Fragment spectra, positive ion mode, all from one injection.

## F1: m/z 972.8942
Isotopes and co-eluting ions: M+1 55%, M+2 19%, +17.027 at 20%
102.1279(100); 345.9573(32); 717.1772(31); 869.7841(31) [C56H103NO5+•]; 428.5275(28)
Interpretation: Ion formula probably C62H118NO6+. Class: Glycerolipids. (p = 0.89). RT = 742 s Energy setting: 23.

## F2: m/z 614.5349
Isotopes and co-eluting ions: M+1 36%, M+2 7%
228.9655(100); 425.3622(76) [C26H49O4+]; 453.3948(55) [C28H53O4+]; 133.0860(24); 397.3317(20) [C24H45O4+]; 357.0669(15); 531.8948(12); 145.0736(12); 305.2972(12); 299.2582(11) [C18H35O3+]
Interpretation: The ion is C36H72NO6+. Class: Glycerolipids. (p = 1.00). RT = 738 s Energy setting: 23.

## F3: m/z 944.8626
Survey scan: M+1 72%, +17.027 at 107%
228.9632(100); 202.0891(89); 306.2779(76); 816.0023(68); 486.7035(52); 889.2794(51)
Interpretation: Ion formula probably C60H114NO6+. Some main peaks are unassigned, so the spectrum may be mixed. RT = 743 s Energy setting: 23.

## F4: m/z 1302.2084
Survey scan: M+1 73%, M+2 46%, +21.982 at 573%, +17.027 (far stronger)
369.3514(100) [C27H45+]; 228.9629(7); 161.1327(7) [C12H17+]; 147.1171(6) [C11H15+]; 370.3553(5); 135.1174(5) [C10H15+]; 175.1483(5) [C13H19+]; 243.2102(4) [C18H27+]; 215.1793(3); 203.1796(3); 287.2741(3); 273.2576(2); 257.2264(2)
Interpretation: Ion formula probably C90H157O4+. (p = 0.66). RT = 739 s Energy setting: 23.

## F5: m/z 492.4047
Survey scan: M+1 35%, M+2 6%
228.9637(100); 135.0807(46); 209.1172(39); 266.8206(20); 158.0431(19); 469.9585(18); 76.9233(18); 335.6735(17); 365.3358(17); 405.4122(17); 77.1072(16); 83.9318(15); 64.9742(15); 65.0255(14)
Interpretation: Ion formula probably C30H54NO4+. A better scan would help confirm this. Some main peaks are unassigned, so the spectrum may be mixed. RT = 739 s Energy setting: 23.

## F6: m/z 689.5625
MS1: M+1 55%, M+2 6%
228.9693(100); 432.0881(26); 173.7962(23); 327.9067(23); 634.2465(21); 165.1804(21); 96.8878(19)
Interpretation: The ion is C45H78KO2+. Another ion of the same compound would help confirm this. RT = 739 s Energy setting: 23.

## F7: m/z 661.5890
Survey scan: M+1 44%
661.5886(100) [C44H78NaO2+ (precursor)]; 293.2451(28) [C17H34NaO2+]; 369.3507(4) [C27H45+]; 228.9660(3); 133.0865(1); 460.8385(1); 134.8717(1); 421.2863(1); 209.1637(1); 280.3153(1); 498.5375(1)
Interpretation: [M+Na]+ of C44H78O2; probably CCCCCCCCCCCCCCCCC(=O)OC1CCC2(C)C(=CCC3C2CCC2(C)C(C(C)CCCC(C)C)CCC32)C1 or a near isomer. Another ion of the same compound would help confirm this. (p = 0.71). RT = 744 s Energy setting: 23.

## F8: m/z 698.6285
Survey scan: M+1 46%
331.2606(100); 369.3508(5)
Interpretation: Ion formula probably C42H84NO6+. A better scan would help confirm this. RT = 744 s Energy setting: 23.

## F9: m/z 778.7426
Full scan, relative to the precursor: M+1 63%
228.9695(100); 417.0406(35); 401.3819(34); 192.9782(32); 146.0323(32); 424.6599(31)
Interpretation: Ion formula probably C53H96NO2+. A better scan would help confirm this. Some main peaks are unassigned, so the spectrum may be mixed. RT = 745 s Energy setting: 23.

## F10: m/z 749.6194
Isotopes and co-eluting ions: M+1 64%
749.6194(100) [C51H82NaO2+ (precursor)]; 381.2763(11) [C24H38NaO2+]; 369.3513(1) [C27H45+]
Interpretation: Likely the lipid CE 24:5 (C51H82O2, [M+Na]+). Another ion of the same compound would help confirm this. (p = 0.72). RT = 744 s Energy setting: 23.

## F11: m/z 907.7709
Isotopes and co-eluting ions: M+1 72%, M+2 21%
907.7700(100) [C57H104NaO6+ (precursor)]; 625.5155(5) [C39H70NaO4+]; 603.5341(1)
Interpretation: Ion formula probably C57H104NaO6+. RT = 742 s Energy setting: 23.

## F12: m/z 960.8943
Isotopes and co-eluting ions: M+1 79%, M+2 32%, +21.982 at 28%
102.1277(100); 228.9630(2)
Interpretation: Ion formula probably C61H118NO6+. (p = 0.81). RT = 745 s Energy setting: 23.

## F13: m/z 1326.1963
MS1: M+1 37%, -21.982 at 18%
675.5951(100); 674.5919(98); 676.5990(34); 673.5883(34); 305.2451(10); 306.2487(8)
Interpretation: Ion formula probably C90H156NaO4+. What was isolated is the M+2 isotope of that ion. RT = 739 s Energy setting: 23.

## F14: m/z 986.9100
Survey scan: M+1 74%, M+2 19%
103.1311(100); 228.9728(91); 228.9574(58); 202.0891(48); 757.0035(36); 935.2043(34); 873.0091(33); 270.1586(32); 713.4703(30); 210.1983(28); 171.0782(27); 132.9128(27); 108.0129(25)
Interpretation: Ion formula probably C63H120NO6+. Some main peaks are unassigned, so the spectrum may be mixed. RT = 740 s Energy setting: 23.

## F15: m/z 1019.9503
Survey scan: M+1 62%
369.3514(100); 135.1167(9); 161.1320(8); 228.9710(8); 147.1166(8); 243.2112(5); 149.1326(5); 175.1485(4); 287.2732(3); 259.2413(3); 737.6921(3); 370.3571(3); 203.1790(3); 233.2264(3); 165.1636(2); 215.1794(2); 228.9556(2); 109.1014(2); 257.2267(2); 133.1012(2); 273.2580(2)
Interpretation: Unknown. RT = 739 s Energy setting: 23.

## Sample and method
Organism: Homo sapiens
Instrument: Thermo Orbitrap Exploris 240
Study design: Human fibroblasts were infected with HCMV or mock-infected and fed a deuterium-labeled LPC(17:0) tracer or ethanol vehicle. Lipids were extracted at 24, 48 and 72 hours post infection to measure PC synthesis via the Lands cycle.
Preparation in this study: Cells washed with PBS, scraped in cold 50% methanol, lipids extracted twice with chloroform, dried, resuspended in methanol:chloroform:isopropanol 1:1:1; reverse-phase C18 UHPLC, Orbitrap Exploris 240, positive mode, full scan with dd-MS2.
Strain: HFF-hTERT fibroblasts
Treatment: HCMV infection (TB40/E-GFP)
Material: cultured fibroblast cells
Time: 72 hours post infection
Title: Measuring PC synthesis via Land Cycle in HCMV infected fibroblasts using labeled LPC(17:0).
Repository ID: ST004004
